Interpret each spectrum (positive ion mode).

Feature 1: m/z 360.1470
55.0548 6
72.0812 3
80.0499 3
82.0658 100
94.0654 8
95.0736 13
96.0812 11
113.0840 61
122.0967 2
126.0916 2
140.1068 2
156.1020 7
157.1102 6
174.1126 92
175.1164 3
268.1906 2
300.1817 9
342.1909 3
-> Fragments with one fitting formula: 174.1126 C8H16NO3+, 156.1020 C8H14NO2+, 96.0812 C6H10N+, 94.0654 C6H8N+, 82.0658 C5H8N+, 55.0548 C4H7+. Formula candidates: C16H26NO6S+ 0.41. Retention time: 665 s.

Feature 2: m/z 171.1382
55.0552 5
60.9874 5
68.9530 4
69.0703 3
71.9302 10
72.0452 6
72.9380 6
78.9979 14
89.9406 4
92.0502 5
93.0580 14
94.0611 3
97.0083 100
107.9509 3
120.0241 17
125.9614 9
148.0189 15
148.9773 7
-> Likely formula C10H18O2 ([M+H]+, ion C10H19O2+). Much of the strong signal is not assigned to this ion. Retention time: 640 s.

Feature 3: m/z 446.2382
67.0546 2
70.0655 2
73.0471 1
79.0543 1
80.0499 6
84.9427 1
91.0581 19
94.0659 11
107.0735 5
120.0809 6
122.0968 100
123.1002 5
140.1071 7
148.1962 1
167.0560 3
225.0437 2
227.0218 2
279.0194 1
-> Likely formula C21H35NO9 ([M+H]+, ion C21H36NO9+). Retention time: 600 s.
Peaks:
m/z 80.0499 C5H6N+
m/z 94.0659 C6H8N+
m/z 120.0809 C8H10N+
m/z 122.0968 C8H12N+
m/z 140.1071 C8H14NO+

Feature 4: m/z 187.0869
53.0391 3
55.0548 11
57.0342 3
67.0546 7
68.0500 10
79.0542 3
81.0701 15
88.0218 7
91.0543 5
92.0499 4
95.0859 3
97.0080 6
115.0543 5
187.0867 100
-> Likely formula C11H10N2O ([M+H]+, ion C11H11N2O+). Likely class: Diazanaphthalenes. Retention time: 752 s.
Candidates, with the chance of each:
Deoxyvasicinone, O=c1c2ccccc2nc2n1CCC2 as [M+H]+, p=0.40
4-hydroxyantipyrine, Cc1c(O)c(O)n(-c2ccccc2)[n+]1C as [M+H-H2O]+, p=0.03
other, p=0.57
Peaks:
m/z 53.0391 C4H5+
m/z 55.0548 C4H7+
m/z 57.0342 C3H5O+
m/z 67.0546 C5H7+
m/z 68.0500 C4H6N+
m/z 79.0542 C6H7+
m/z 91.0543 C7H7+ (C4H4N2O lost)
m/z 92.0499 C6H6N+ (C5H5NO lost)
m/z 115.0543 C9H7+ (C2H4N2O lost)
m/z 187.0867 C11H11N2O+ (precursor)

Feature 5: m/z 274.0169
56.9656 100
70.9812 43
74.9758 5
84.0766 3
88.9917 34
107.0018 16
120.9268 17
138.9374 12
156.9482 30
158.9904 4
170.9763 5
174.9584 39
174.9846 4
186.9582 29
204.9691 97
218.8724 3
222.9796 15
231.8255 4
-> Reads as inorganic or metal-containing ion. Retention time: 601 s.

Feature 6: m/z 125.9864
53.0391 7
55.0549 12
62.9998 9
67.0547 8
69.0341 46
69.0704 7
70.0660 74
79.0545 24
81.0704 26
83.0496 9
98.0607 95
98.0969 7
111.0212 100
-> No annotation. Retention time: 696 s.

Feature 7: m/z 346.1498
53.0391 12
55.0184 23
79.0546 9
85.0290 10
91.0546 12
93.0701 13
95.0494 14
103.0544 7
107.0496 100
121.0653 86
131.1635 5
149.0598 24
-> [M+NH4]+ of C15H20O8; a weak lead is Dihydromelilotoside, O=C(O)CCc1ccccc1OC1OC(CO)C(O)C(O)C1O or something close to it. Likely class: Organooxygen compounds. Retention time: 674 s.
Candidates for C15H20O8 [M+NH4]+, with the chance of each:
Dihydromelilotoside, O=C(O)CCc1ccccc1OC1OC(CO)C(O)C(O)C1O, p=0.23
dihydrocinnacasside, O=C(CCc1ccccc1O)OC1OC(CO)C(O)C(O)C1O, p=0.09
other, p=0.68
Peaks:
m/z 53.0391 C4H5+
m/z 55.0184 C3H3O+
m/z 79.0546 C6H7+
m/z 85.0290 C4H5O2+
m/z 91.0546 C7H7+
m/z 93.0701 C7H9+
m/z 95.0494 C6H7O+
m/z 103.0544 C8H7+
m/z 107.0496 C7H7O+
m/z 121.0653 C8H9O+
m/z 149.0598 C9H9O2+

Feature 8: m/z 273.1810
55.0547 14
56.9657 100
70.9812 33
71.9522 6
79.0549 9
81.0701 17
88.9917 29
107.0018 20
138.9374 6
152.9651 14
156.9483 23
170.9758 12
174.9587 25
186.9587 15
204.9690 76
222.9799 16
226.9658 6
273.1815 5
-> Fragments with one fitting formula: 81.0701 C6H9+, 79.0549 C6H7+, 55.0547 C4H7+. Retention time: 666 s.

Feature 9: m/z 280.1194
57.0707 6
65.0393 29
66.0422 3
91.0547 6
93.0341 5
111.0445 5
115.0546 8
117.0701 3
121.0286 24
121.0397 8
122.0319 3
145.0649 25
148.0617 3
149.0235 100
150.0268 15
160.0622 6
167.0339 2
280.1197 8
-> Fragments with one fitting formula: 160.0622 C7H6N5+, 149.0235 C8H5O3+, 145.0649 C10H9O+, 121.0397 C6H5N2O+, 115.0546 C9H7+, 93.0341 C6H5O+, 91.0547 C7H7+. Possible markers: 149.0235 (phthalate). Retention time: 719 s.

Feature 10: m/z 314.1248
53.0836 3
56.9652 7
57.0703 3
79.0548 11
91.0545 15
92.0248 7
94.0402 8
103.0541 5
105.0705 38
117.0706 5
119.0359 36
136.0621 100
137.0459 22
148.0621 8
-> Likely formula C15H15N5O3 ([M+H]+, ion C15H16N5O3+). Retention time: 663 s.
Candidates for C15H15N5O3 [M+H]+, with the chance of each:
1-(6-aminopurin-9-yl)-3-(1,3-benzodioxol-5-yl)propan-2-ol, Nc1ncnc2c1ncn2CC(O)Cc1ccc2c(c1)OCO2, p=0.11
other, p=0.89
Peaks:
m/z 79.0548 C6H7+
m/z 91.0545 C7H7+
m/z 92.0248 C4H2N3+
m/z 94.0402 C4H4N3+
m/z 103.0541 C8H7+
m/z 105.0705 C8H9+
m/z 117.0706 C9H9+
m/z 119.0359 C5H3N4+
m/z 136.0621 C5H6N5+
m/z 137.0459 C5H5N4O+
m/z 148.0621 C6H6N5+

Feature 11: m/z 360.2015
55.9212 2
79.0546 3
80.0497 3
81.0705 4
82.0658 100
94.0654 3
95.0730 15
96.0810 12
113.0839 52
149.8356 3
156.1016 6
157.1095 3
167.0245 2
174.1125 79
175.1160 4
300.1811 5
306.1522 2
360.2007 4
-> Formula candidates: C17H30NO7+ 0.78. Under C17H30NO7+: assigned ions: 300.1811 C15H26NO5+, 174.1125 C8H16NO3+, 156.1016 C8H14NO2+. Retention time: 663 s.

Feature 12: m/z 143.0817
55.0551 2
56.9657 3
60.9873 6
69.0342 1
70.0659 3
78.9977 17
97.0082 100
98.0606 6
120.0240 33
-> Best ion formula, uncertain: C6H11N2O2+. Much of the strong signal is not assigned to this ion. Retention time: 687 s.

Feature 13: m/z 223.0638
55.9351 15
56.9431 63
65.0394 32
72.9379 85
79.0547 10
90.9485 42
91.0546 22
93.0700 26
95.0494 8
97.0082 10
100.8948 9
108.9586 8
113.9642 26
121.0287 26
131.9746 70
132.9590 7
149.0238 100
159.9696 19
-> Likely iron adduct ion: FeC8H15N4+. Retention time: 675 s.

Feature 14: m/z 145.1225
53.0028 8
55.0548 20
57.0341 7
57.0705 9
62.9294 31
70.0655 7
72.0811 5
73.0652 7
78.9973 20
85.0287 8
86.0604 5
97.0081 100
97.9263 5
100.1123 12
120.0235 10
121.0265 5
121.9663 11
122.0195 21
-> Likely formula C8H16O2 ([M+H]+, ion C8H17O2+). Much of the strong signal is not assigned to this ion. Retention time: 648 s.

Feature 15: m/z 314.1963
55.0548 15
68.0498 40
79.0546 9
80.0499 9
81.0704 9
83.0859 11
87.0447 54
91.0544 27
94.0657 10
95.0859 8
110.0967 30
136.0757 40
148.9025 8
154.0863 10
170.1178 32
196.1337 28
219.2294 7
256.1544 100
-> Likely formula C16H27NO5 ([M+H]+, ion C16H28NO5+). Retention time: 644 s.
Peaks:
m/z 55.0548 C4H7+
m/z 68.0498 C4H6N+
m/z 79.0546 C6H7+
m/z 80.0499 C5H6N+
m/z 81.0704 C6H9+
m/z 83.0859 C6H11+
m/z 87.0447 C4H7O2+
m/z 91.0544 C7H7+
m/z 94.0657 C6H8N+
m/z 95.0859 C7H11+
m/z 110.0967 C7H12N+
m/z 136.0757 C8H10NO+
m/z 154.0863 C8H12NO2+
m/z 170.1178 C9H16NO2+
m/z 196.1337 C11H18NO2+
m/z 256.1544 C13H22NO4+ (C3H6O lost)

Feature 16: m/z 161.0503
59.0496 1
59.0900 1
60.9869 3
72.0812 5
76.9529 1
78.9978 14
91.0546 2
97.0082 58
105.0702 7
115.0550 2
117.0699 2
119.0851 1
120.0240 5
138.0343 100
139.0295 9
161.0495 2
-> Unknown. Retention time: 672 s.

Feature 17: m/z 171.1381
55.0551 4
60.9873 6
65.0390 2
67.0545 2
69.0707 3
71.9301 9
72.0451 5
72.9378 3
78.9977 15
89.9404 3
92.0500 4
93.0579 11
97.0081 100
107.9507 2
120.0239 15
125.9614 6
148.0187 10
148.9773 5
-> Likely formula C10H18O2 ([M+H]+, ion C10H19O2+). Much of the strong signal is not assigned to this ion. Retention time: 732 s.

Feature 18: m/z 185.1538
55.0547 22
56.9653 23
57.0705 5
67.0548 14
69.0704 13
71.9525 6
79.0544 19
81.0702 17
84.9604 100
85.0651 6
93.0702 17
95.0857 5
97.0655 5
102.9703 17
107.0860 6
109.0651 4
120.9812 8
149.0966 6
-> Likely formula C11H20O2 ([M+H]+, ion C11H21O2+). Much of the strong signal is not assigned to this ion. Retention time: 654 s.

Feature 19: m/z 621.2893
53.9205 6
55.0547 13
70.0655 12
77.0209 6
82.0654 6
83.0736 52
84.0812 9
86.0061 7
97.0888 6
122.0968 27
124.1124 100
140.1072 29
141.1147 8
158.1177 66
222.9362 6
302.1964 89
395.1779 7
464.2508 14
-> Fragments with one fitting formula: 158.1177 C8H16NO2+, 140.1072 C8H14NO+, 124.1124 C8H14N+, 122.0968 C8H12N+, 84.0812 C5H10N+, 82.0654 C5H8N+, 70.0655 C4H8N+, 55.0547 C4H7+. Retention time: 600 s.

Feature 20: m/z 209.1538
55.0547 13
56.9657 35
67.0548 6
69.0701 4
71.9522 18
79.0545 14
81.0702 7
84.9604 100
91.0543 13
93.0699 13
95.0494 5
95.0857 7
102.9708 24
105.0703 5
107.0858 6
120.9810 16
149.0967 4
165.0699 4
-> Best ion formula, uncertain: C13H21O2+. Much of the strong signal is not assigned to this ion. Retention time: 670 s.

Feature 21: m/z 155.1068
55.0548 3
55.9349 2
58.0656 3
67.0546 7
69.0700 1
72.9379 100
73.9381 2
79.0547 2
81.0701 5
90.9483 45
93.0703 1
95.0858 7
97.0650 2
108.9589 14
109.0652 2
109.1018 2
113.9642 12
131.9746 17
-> Likely formula C9H14O2 ([M+H]+, ion C9H15O2+). Much of the strong signal is not assigned to this ion. Retention time: 631 s.

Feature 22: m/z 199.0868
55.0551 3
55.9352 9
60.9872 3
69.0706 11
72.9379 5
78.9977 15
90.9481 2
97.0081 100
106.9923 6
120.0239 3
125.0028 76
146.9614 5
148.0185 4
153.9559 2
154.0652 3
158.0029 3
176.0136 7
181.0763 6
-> Best ion formula, uncertain: C12H11N2O+. The call may need more than this one scan. Much of the strong signal is not assigned to this ion. Retention time: 637 s.

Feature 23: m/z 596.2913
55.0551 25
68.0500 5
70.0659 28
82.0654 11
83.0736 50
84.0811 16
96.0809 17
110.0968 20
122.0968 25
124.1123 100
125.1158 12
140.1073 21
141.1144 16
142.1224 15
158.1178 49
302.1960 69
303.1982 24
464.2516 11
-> Fragments with one fitting formula: 158.1178 C8H16NO2+, 140.1073 C8H14NO+, 124.1123 C8H14N+, 122.0968 C8H12N+, 110.0968 C7H12N+, 96.0809 C6H10N+, 84.0811 C5H10N+, 82.0654 C5H8N+. Possible markers: 84.0811 (lysine or pipecolate immonium). Retention time: 627 s.

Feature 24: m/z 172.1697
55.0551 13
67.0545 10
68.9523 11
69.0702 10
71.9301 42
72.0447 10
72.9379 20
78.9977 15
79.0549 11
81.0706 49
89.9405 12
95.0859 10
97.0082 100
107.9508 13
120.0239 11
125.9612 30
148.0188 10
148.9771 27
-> Composition C10H22NO+; not identified further. Much of the strong signal is not assigned to this ion. Retention time: 658 s.

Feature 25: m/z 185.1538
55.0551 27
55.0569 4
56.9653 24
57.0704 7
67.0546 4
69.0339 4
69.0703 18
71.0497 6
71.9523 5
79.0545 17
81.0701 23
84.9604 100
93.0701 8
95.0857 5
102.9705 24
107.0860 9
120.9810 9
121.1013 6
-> Likely formula C11H20O2 ([M+H]+, ion C11H21O2+). Much of the strong signal is not assigned to this ion. Retention time: 620 s.

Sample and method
MS platform: Thermo-Fisher Q-Orbitrap MS/MS
Preparation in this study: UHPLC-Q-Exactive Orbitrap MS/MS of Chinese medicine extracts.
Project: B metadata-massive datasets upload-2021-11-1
